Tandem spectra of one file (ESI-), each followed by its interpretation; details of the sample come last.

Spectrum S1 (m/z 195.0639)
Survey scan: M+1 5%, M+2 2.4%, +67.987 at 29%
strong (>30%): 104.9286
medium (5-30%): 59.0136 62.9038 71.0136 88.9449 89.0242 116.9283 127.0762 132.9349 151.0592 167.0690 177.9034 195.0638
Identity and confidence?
Composition C8H12NaO4-; not identified further. This ion alone may not settle the call. Much of the strong signal is not assigned to this ion. Elutes at 472 s. Collision energy 35.

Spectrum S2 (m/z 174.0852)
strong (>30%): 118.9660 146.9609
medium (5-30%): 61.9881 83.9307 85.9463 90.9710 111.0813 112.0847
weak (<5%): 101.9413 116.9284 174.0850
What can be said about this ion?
Composition C8H13O4-; not identified further. The selected precursor is its M+1 isotope peak. The spectrum may be mixed. Elutes at 473 s. Collision energy 35.

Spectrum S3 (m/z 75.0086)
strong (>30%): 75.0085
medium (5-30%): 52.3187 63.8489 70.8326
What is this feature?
Composition C2H3O3-; not identified further. May be an in-source fragment. Elutes at 473 s. Collision energy 35.

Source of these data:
Species: Homo sapiens
Instrument: Thermo Fusion Tribrid Orbitrap
Material: colon biopsy
Treatment: before FMT-AID
Clinical group: ulcerative colitis
This injection: sample source: Biopsy; chromatography: Reversed phase; ACQUITY UPLC CSH C18 (100 x 1 mm, 1.7 um); factor: Pre-FMT
Dataset: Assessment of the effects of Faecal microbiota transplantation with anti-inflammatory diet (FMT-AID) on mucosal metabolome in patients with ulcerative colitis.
